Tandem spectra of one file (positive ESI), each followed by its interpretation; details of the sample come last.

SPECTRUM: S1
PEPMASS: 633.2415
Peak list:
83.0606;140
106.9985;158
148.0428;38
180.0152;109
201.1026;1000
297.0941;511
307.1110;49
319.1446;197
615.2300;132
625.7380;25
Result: Neutral losses: H2O to 615.2300. Small ions: 83.0606 C4H7N2+. RT = 399 s

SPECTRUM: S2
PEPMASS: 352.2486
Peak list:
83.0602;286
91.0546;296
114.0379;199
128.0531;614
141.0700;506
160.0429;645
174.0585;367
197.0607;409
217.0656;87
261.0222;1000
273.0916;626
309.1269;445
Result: Best ion formula, uncertain: C20H34NO4+. The call may need more than this one scan. Much of the strong signal is not assigned to this ion. RT = 418 s

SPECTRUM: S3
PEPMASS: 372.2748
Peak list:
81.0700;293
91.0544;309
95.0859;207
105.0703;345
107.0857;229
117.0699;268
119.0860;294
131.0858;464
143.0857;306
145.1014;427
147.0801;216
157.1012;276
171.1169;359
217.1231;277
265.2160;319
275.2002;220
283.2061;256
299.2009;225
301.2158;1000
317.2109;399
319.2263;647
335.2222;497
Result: Tentatively dinoprost, CCCCCC(O)C=CC1C(O)CC(O)C1CC=CCCCC(=O)O or a related isomer (C20H34O5, [M+NH4]+). RT = 478 s.
Assigned peaks: 301.2158 = C20H29O2+; 283.2061 = C20H27O+; 275.2002 = C18H27O2+; 265.2160 = C17H29O2+; 171.1169 = C13H15+; 157.1012 = C12H13+; 147.0801 = C10H11O+; 145.1014 = C11H13+; 143.0857 = C11H11+; 131.0858 = C10H11+; 119.0860 = C9H11+; 117.0699 = C9H9+; 107.0857 = C8H11+; 105.0703 = C8H9+; 95.0859 = C7H11+; 91.0544 = C7H7+; 81.0700 = C6H9+
Possible structures for C20H34O5 [M+NH4]+ (probability): dinoprost, CCCCCC(O)C=CC1C(O)CC(O)C1CC=CCCCC(=O)O: 40%; 5-F2c-IsoP, CCCCCC=CCC1C(O)CC(O)C1C=CC(O)CCCC(=O)O: 7%; CCCCCC=CC(O)C1C(O)CC(O)C1CC=CCCCC(=O)O: 6%; CCCCCC(O)C=CC1C(O)CC2OC(CCCC(=O)O)CCC21: 5%; not listed: 42%

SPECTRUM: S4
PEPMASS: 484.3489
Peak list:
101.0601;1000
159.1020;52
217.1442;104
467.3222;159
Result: Best ion formula, uncertain: C23H50NO9+. RT = 530 s.
Assigned peaks: 467.3222 = C23H47O9+; 217.1442 = C11H21O4+; 159.1020 = C8H15O3+; 101.0601 = C5H9O2+

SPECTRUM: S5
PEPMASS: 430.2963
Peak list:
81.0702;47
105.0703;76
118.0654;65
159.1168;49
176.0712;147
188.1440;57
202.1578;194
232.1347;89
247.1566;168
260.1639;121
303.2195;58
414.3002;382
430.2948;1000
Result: Best ion formula, uncertain: C26H40NO4+. May be an in-source fragment. RT = 554 s.
Assigned peaks: 430.2948 = precursor; 303.2195 = C19H29NO2+•; 247.1566 = C15H21NO2+•; 232.1347 = C14H18NO2+; 188.1440 = C13H18N+; 176.0712 = C10H10NO2+; 159.1168 = C12H15+; 118.0654 = C8H8N+; 105.0703 = C8H9+; 81.0702 = C6H9+

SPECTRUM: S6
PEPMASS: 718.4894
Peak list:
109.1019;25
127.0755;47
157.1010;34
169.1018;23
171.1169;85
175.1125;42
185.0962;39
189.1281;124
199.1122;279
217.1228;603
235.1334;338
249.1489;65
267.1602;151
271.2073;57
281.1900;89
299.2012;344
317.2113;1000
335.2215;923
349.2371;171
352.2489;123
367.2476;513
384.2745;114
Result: Ranked ion formulas (unconfirmed): C41H68NO9+ (score 0.75, explains 100%). Top candidate: [M+H]+ of C41H67NO9. Under C41H68NO9+: assigned ions: 384.2745 C21H38NO5+, 367.2476 C21H35O5+, 352.2489 C20H34NO4+, 349.2371 C21H33O4+, 335.2215 C20H31O4+, 317.2113 C20H29O3+, 299.2012 C20H27O2+, 281.1900 C20H25O+, 271.2073 C19H27O+, 267.1602 C15H23O4+, 249.1489 C15H21O3+, 235.1334 C14H19O3+, 217.1228 C14H17O2+, 199.1122 C14H15O+, 189.1281 C13H17O+, 175.1125 C12H15O+, 171.1169 C13H15+, 127.0755 C7H11O2+. RT = 564 s

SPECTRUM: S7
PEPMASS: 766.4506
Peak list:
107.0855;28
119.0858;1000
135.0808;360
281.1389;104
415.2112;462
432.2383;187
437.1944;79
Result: Small ions: 135.0808 C9H11O+, 119.0858 C9H11+. RT = 612 s

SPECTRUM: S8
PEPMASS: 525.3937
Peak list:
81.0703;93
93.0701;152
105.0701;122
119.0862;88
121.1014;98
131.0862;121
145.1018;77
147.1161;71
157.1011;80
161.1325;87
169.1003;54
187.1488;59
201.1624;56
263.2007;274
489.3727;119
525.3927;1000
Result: Best ion formula, uncertain: C34H53O4+. RT = 639 s.
Assigned peaks: 525.3927 = precursor; 489.3727 = C34H49O2+; 263.2007 = C17H27O2+; 187.1488 = C14H19+; 161.1325 = C12H17+; 157.1011 = C12H13+; 145.1018 = C11H13+; 131.0862 = C10H11+; 121.1014 = C9H13+; 119.0862 = C9H11+; 105.0701 = C8H9+; 93.0701 = C7H9+; 81.0703 = C6H9+

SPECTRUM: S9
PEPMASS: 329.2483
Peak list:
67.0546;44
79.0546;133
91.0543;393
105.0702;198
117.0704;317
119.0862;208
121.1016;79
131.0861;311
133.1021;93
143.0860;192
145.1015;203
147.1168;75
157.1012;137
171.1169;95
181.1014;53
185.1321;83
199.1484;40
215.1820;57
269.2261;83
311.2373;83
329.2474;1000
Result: Likely the lipid FA 22:5;O (C22H34O3, [M+H-H2O]+). RT = 772 s.
Assigned peaks: 329.2474 = precursor; 311.2373 = C22H31O+; 269.2261 = C20H29+; 199.1484 = C15H19+; 171.1169 = C13H15+; 157.1012 = C12H13+; 147.1168 = C11H15+; 145.1015 = C11H13+; 143.0860 = C11H11+; 133.1021 = C10H13+; 131.0861 = C10H11+; 121.1016 = C9H13+; 119.0862 = C9H11+; 117.0704 = C9H9+; 105.0702 = C8H9+; 91.0543 = C7H7+; 79.0546 = C6H7+; 67.0546 = C5H7+

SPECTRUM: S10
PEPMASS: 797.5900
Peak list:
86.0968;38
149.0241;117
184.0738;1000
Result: Best ion formula, uncertain: C45H83NO8P+. RT = 1100 s

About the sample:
Species: Mus musculus
Instrument: impact II
Preparation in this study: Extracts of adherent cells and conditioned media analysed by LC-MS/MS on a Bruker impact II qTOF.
Study design: Murine airway epithelial LA-4 cells and RAW264.7 macrophages were exposed to Burkholderia thailandensis at two multiplicities of infection and sampled at several times after exposure. Cell extracts and conditioned media were profiled by LC-MS/MS, alongside bacterial monocultures and unexposed cells.
Dose: MOI 20
Time: 24 h post exposure
Strain: RAW264.7
Treatment: exposed to B. thailandensis
Material: conditioned medium
Title: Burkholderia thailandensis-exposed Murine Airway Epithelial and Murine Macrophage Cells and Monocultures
